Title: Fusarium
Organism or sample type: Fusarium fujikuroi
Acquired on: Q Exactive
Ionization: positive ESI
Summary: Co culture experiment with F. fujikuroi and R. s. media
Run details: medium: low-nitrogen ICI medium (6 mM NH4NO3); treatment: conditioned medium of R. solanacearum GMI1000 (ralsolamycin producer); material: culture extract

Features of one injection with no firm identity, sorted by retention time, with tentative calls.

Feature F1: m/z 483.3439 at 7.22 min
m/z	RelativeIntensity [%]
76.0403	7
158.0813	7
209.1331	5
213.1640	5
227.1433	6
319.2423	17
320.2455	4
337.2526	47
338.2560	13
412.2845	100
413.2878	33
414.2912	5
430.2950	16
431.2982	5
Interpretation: Likely glycocholic acid, CC(CCC(=O)NCC(=O)O)C1CCC2C3C(O)CC4CC(O)CCC4(C)C3CC(O)C12C (C26H43NO6, [M+NH4]+). Class: Steroids and steroid derivatives.
Peak assignments: 76.0403 C2H6NO2+; 158.0813 C7H12NO3+ (piece *C(C)CCC(=O)NCC(=O)O); 209.1331 C16H17+; 213.1640 C16H21+; 227.1433 C16H19O+; 319.2423 C24H31+; 337.2526 C24H33O+; 412.2845 C26H38NO3+ (H9NO3 lost); 430.2950 C26H40NO4+ (2 H2O + NH3 lost)
Chance of each structure for C26H43NO6 [M+NH4]+: glycocholic acid, CC(CCC(=O)NCC(=O)O)C1CCC2C3C(O)CC4CC(O)CCC4(C)C3CC(O)C12C: 0.71; glycohyocholic acid, CC(CCC(=O)NCC(=O)O)C1CCC2C3C(O)C(O)C4CC(O)CCC4(C)C3CCC12C: 0.06; CC(CCC(=O)NCC(=O)O)C1CCC2C3(O)CCC4CC(O)CCC4(C)C3CC(O)C12C: 0.03; not listed: 0.20

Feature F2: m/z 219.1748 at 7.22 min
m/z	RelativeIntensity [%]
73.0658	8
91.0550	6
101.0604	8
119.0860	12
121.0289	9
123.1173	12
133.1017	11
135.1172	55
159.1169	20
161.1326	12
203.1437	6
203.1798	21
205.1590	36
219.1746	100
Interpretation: Tentative composition C15H23O+.
Peak assignments: 73.0658 C4H9O+; 91.0550 C7H7+; 119.0860 C9H11+; 123.1173 C9H15+ (C6H8O lost); 133.1017 C10H13+ (C5H10O lost); 135.1172 C10H15+ (C5H8O lost); 159.1169 C12H15+ (C3H8O lost); 161.1326 C12H17+ (C3H6O lost); 203.1437 C14H19O+ (CH4 lost); 205.1590 C14H21O+ (CH2 lost); 219.1746 C15H23O+ precursor

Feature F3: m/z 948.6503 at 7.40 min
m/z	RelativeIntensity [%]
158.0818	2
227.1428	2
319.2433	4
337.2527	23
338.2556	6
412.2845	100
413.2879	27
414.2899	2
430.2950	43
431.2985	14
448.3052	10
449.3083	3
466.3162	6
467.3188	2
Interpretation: Likely glycocholic acid, CC(CCC(=O)NCC(=O)O)C1CCC2C3C(O)CC4CC(O)CCC4(C)C3CC(O)C12C (C26H43NO6, [2M+NH4]+). Class: Steroids and steroid derivatives. Another ion of the same compound would help confirm this.
Peak assignments: 319.2433 C24H31+; 337.2527 C24H33O+; 412.2845 C26H38NO3+; 430.2950 C26H40NO4+; 466.3162 C26H44NO6+

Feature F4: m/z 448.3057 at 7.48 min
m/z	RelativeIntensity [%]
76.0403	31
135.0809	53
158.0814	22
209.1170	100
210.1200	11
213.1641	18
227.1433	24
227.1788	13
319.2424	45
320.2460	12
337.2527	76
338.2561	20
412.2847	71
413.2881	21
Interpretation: [M+H-H2O]+ of C26H43NO6; probably glycocholic acid, CC(CCC(=O)NCC(=O)O)C1CCC2C3C(O)CC4CC(O)CCC4(C)C3CC(O)C12C or a near isomer. Class: Steroids and steroid derivatives.
Peak assignments: 76.0403 C2H6NO2+; 135.0809 C9H11O+; 158.0814 C7H12NO3+; 209.1170 C12H17O3+; 213.1641 C16H21+; 227.1433 C16H19O+; 319.2424 C24H31+; 337.2527 C24H33O+; 412.2847 C26H38NO3+ (2 H2O lost)

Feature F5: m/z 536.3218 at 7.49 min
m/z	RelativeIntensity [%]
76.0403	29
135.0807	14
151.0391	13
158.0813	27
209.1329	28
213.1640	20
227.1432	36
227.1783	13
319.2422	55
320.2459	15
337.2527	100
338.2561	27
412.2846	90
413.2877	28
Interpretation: By mass alone: 135.0807 C9H11O+, 76.0403 C2H6NO2+. No formula scored well. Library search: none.

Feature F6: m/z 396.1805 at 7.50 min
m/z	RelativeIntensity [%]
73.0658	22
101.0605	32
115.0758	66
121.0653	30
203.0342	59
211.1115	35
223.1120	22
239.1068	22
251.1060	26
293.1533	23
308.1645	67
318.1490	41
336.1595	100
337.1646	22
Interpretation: Likely calcium adduct ion: CaC16H35NO5Cl+.

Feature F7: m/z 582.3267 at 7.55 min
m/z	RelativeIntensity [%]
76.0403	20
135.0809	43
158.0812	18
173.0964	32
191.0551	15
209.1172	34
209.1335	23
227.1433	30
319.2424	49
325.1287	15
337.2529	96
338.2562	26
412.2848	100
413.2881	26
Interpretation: Tentative formulas, best first: C30H48NO10+ (89% of fragment height). If C30H48NO10+: assigned ions: 412.2848 C26H38NO3+, 337.2529 C24H33O+, 325.1287 C16H21O7+, 319.2424 C24H31+, 227.1433 C16H19O+, 209.1335 C16H17+, 209.1172 C12H17O3+, 191.0551 C7H11O6+, 173.0964 C12H13O+, 158.0812 C7H12NO3+, 135.0809 C9H11O+. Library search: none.

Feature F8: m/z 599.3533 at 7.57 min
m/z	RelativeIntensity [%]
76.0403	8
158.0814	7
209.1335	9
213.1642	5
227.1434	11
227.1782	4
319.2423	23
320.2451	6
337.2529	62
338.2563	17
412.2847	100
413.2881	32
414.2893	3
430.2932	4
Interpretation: Tentative composition C30H51N2O10+. Another ion of the same compound would help confirm this.
Peak assignments: 76.0403 C2H6NO2+; 158.0814 C7H12NO3+; 209.1335 C16H17+; 213.1642 C16H21+; 227.1434 C16H19O+; 319.2423 C24H31+; 412.2847 C23H40O6+•

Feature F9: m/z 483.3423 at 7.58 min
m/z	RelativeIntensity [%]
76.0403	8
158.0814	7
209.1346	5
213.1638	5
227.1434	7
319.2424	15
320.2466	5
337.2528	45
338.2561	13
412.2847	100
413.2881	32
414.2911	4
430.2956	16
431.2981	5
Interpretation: Tentatively glycocholic acid, CC(CCC(=O)NCC(=O)O)C1CCC2C3C(O)CC4CC(O)CCC4(C)C3CC(O)C12C (C26H43NO6, [M+NH4]+). Class: Steroids and steroid derivatives.
Peak assignments: 76.0403 C2H6NO2+; 158.0814 C7H12NO3+; 213.1638 C16H21+; 227.1434 C16H19O+; 319.2424 C24H31+; 337.2528 C24H33O+; 412.2847 C26H38NO3+ (H9NO3 lost); 430.2956 C26H40NO4+ (2 H2O + NH3 lost)
Chance of each structure for C26H43NO6 [M+NH4]+: glycocholic acid, CC(CCC(=O)NCC(=O)O)C1CCC2C3C(O)CC4CC(O)CCC4(C)C3CC(O)C12C: 0.70; glycohyocholic acid, CC(CCC(=O)NCC(=O)O)C1CCC2C3C(O)C(O)C4CC(O)CCC4(C)C3CCC12C: 0.06; CC(CCC(=O)NCC(=O)O)C1CCC2C3(O)CCC4CC(O)CCC4(C)C3CC(O)C12C: 0.03; not listed: 0.21

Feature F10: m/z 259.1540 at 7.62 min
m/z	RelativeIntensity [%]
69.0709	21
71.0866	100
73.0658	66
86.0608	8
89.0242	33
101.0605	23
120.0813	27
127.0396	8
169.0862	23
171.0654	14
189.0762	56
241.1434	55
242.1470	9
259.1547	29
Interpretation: Mass differences fit H2O to 241.1434. By mass alone: 127.0396 C6H7O3+, 120.0813 C8H10N+, 101.0605 C5H9O2+, 89.0242 C3H5O3+, 86.0608 C4H8NO+, 73.0658 C4H9O+. Possible markers: 120.0813 (phenylalanine immonium). No formula scored well. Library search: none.

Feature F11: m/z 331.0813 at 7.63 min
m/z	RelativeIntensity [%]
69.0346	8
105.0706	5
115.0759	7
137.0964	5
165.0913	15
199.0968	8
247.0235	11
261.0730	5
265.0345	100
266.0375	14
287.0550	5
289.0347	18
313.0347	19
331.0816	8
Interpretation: Tentative composition C17H15O7+. A better scan would help confirm this.
Peak assignments: 69.0346 C4H5O+; 105.0706 C8H9+; 247.0235 C12H7O6+ (C5H8O lost); 265.0345 C12H9O7+ (C5H6 lost); 287.0550 C15H11O6+ (C2H4O lost); 289.0347 C14H9O7+ (C3H6 lost); 331.0816 C17H15O7+ precursor

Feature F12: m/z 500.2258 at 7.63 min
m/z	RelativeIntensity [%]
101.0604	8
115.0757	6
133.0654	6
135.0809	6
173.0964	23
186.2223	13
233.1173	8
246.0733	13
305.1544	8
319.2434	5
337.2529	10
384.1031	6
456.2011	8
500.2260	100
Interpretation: By mass alone: 135.0809 C9H11O+, 115.0757 C6H11O2+, 101.0604 C5H9O2+. Tentative formulas, best first: C27H34NO8+ (80% of fragment height); C25H35NNaO8+ (74% of fragment height). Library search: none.

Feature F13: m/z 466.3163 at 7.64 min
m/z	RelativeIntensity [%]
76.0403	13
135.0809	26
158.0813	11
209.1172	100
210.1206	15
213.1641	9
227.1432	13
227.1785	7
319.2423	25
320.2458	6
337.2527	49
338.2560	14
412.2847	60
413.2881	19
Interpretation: Likely glycocholic acid, CC(CCC(=O)NCC(=O)O)C1CCC2C3C(O)CC4CC(O)CCC4(C)C3CC(O)C12C (C26H43NO6, [M+H]+). Class: Steroids and steroid derivatives.
Peak assignments: 76.0403 C2H6NO2+; 135.0809 C9H11O+; 158.0813 C7H12NO3+ (piece *C(C)CCC(=O)NCC(=O)O); 209.1172 C12H17O3+; 213.1641 C16H21+; 227.1432 C16H19O+; 319.2423 C24H31+; 337.2527 C24H33O+; 412.2847 C26H38NO3+ (3 H2O lost)
Chance of each structure for C26H43NO6 [M+H]+: glycocholic acid, CC(CCC(=O)NCC(=O)O)C1CCC2C3C(O)CC4CC(O)CCC4(C)C3CC(O)C12C: 0.81; not listed: 0.19

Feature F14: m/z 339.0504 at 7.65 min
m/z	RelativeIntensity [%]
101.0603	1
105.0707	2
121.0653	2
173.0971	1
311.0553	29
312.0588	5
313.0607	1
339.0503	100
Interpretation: By mass alone: 121.0653 C8H9O+, 105.0707 C8H9+. Tentative formulas, best first: C18H11O7+ (70% of fragment height). If right, neutral C18H10O7, [M+H]+. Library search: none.

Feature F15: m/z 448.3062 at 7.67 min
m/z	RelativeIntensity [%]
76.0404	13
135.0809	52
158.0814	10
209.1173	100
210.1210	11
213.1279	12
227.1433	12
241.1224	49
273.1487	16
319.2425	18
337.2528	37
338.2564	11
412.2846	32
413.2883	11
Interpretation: [M+H-H2O]+ of C26H43NO6; a weak lead is glycocholic acid, CC(CCC(=O)NCC(=O)O)C1CCC2C3C(O)CC4CC(O)CCC4(C)C3CC(O)C12C or something close to it.
Peak assignments: 76.0404 C2H6NO2+; 135.0809 C9H11O+; 158.0814 C7H12NO3+; 209.1173 C12H17O3+; 213.1279 C15H17O+; 227.1433 C16H19O+; 241.1224 C16H17O2+; 273.1487 C17H21O3+; 319.2425 C24H31+; 337.2528 C24H33O+; 412.2846 C26H38NO3+ (2 H2O lost)
Chance of each structure for C26H43NO6 [M+H-H2O]+: glycocholic acid, CC(CCC(=O)NCC(=O)O)C1CCC2C3C(O)CC4CC(O)CCC4(C)C3CC(O)C12C: 0.24; not listed: 0.76

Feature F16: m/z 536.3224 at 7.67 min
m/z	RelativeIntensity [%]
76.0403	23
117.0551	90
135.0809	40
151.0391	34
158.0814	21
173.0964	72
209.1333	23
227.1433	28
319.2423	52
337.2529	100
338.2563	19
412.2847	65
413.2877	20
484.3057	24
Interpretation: Tentative composition C29H46NO8+.
Peak assignments: 76.0403 C2H6NO2+; 117.0551 C5H9O3+; 135.0809 C9H11O+; 151.0391 C8H7O3+; 158.0814 C7H12NO3+; 173.0964 C12H13O+; 209.1333 C16H17+; 227.1433 C16H19O+; 337.2529 C24H33O+; 412.2847 C26H38NO3+

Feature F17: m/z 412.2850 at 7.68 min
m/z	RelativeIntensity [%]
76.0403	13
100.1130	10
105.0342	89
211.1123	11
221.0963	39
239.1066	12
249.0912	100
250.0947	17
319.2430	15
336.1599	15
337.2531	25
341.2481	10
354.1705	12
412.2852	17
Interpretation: Mass differences fit C2H5NO2 to 337.2531. By mass alone: 100.1130 C6H14N+, 76.0403 C2H6NO2+. Tentative formulas, best first: C26H38NO3+ (64% of fragment height). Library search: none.

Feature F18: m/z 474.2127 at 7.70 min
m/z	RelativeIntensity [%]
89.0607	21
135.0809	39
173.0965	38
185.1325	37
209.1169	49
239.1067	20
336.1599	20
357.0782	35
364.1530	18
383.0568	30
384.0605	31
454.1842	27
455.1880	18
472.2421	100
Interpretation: Tentative composition C25H32NO8+. A better scan would help confirm this.
Peak assignments: 89.0607 C4H9O2+; 135.0809 C9H11O+; 173.0965 C12H13O+; 185.1325 C14H17+; 209.1169 C12H17O3+; 239.1067 C16H15O2+; 336.1599 C21H22NO3+; 364.1530 C19H24O7+•

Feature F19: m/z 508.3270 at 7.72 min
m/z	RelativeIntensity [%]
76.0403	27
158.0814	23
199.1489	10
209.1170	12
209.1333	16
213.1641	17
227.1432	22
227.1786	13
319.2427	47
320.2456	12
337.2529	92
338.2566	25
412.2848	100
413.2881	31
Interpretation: Likely formula C28H45NO7 ([M+H]+, ion C28H46NO7+).

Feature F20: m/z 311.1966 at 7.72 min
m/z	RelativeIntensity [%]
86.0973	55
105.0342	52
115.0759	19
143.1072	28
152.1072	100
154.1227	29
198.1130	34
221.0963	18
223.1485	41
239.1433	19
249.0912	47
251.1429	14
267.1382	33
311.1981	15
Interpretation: Ion formula C16H27N2O4+; adduct and structure open. A better scan would help confirm this.
Peak assignments: 86.0973 C5H12N+; 105.0342 C7H5O+; 115.0759 C6H11O2+; 143.1072 C8H15O2+; 152.1072 C9H14NO+; 154.1227 C9H16NO+; 198.1130 C10H16NO3+; 311.1981 C16H27N2O4+ precursor

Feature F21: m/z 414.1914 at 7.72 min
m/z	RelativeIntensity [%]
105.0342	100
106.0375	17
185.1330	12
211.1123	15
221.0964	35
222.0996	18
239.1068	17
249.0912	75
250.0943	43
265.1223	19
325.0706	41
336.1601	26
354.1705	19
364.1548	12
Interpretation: Likely formula C23H27NO6 ([M+H]+, ion C23H28NO6+).
Peak assignments: 105.0342 C7H5O+; 185.1330 C14H17+; 211.1123 C15H15O+; 221.0964 C16H13O+; 239.1068 C16H15O2+; 249.0912 C17H13O2+; 265.1223 C18H17O2+; 336.1601 C21H22NO3+ (C2H6O3 lost); 354.1705 C21H24NO4+ (C2H4O2 lost); 364.1548 C22H22NO4+ (CH6O2 lost)

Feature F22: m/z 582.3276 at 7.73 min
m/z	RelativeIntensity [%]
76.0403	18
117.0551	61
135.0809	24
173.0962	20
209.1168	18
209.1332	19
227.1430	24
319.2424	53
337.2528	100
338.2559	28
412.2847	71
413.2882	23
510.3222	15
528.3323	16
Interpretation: Tentative formulas, best first: C30H48NO10+ (92% of fragment height). If C30H48NO10+: main product ions: 412.2847 C26H38NO3+, 337.2528 C24H33O+, 319.2424 C24H31+, 227.1430 C16H19O+, 209.1332 C16H17+, 209.1168 C12H17O3+, 173.0962 C12H13O+, 135.0809 C9H11O+, 117.0551 C5H9O3+. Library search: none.

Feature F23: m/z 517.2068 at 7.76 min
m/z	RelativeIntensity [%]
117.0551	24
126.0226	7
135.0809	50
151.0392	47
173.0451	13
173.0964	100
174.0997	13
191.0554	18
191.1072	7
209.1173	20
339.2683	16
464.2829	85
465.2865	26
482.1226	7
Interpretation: Likely formula C27H32O10 ([M+H]+, ion C27H33O10+).
Peak assignments: 117.0551 C5H9O3+; 135.0809 C9H11O+; 151.0392 C8H7O3+; 173.0451 C7H9O5+; 173.0964 C12H13O+; 191.0554 C7H11O6+; 191.1072 C12H15O2+; 209.1173 C12H17O3+

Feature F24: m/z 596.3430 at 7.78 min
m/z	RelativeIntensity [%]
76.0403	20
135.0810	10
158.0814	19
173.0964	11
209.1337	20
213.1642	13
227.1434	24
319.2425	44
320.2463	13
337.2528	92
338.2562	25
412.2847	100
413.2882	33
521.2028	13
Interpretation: By mass alone: 135.0810 C9H11O+, 76.0403 C2H6NO2+. No formula scored well. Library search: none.

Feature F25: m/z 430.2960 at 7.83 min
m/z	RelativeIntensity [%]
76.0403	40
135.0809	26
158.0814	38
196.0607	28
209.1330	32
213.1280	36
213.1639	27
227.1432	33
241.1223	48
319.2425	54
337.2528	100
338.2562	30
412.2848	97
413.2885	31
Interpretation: [M+H-2H2O]+ of C26H43NO6; probably glycocholic acid, CC(CCC(=O)NCC(=O)O)C1CCC2C3C(O)CC4CC(O)CCC4(C)C3CC(O)C12C or a near isomer. Class: Steroids and steroid derivatives.
Peak assignments: 76.0403 C2H6NO2+; 135.0809 C9H11O+; 158.0814 C7H12NO3+; 196.0607 C9H10NO4+; 209.1330 C16H17+; 213.1280 C15H17O+; 213.1639 C16H21+; 227.1432 C16H19O+; 241.1223 C16H17O2+; 319.2425 C24H31+; 337.2528 C24H33O+ (C2H7NO3 lost); 412.2848 C26H38NO3+ (H2O lost)
Chance of each structure for C26H43NO6 [M+H-2H2O]+: glycocholic acid, CC(CCC(=O)NCC(=O)O)C1CCC2C3C(O)CC4CC(O)CCC4(C)C3CC(O)C12C: 0.36; CC(CCC(=O)NCC(=O)O)C1CCC2C3(O)CCC4CC(O)CCC4(C)C3CC(O)C12C: 0.05; not listed: 0.59

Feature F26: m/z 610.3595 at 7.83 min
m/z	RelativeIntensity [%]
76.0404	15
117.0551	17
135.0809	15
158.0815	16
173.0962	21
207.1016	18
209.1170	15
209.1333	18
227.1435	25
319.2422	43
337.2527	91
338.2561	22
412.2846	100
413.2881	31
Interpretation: By mass alone: 158.0815 C7H12NO3+, 135.0809 C9H11O+, 117.0551 C5H9O3+. Tentative formulas, best first: C32H52NO10+ (87% of fragment height). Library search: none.

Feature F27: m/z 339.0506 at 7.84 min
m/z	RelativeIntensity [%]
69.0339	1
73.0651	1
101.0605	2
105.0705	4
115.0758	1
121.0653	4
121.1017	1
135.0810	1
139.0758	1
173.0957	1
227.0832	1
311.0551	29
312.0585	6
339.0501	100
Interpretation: By mass alone: 121.0653 C8H9O+, 105.0705 C8H9+, 101.0605 C5H9O2+. Tentative formulas, best first: C18H11O7+ (64% of fragment height). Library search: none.

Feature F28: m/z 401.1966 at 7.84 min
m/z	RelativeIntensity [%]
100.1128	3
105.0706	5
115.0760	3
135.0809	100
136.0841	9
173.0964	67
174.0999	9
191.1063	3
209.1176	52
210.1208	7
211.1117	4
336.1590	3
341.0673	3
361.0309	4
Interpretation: Likely formula C23H28O6 ([M+H]+, ion C23H29O6+).
Peak assignments: 105.0706 C8H9+; 135.0809 C9H11O+; 173.0964 C12H13O+; 209.1176 C12H17O3+

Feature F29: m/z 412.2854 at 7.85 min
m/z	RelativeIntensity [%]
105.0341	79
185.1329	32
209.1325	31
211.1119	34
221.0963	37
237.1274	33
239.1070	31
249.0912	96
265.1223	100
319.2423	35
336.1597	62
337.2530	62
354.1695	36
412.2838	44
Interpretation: Likely formula C26H41NO5 ([M+H-2H2O]+, ion C26H38NO3+). A better scan would help confirm this.
Peak assignments: 105.0341 C7H5O+; 185.1329 C14H17+; 209.1325 C16H17+; 211.1119 C15H15O+; 221.0963 C16H13O+; 237.1274 C17H17O+; 239.1070 C16H15O2+; 319.2423 C24H31+ (C2H7NO3 lost); 337.2530 C24H33O+ (C2H5NO2 lost); 412.2838 C26H38NO3+ precursor
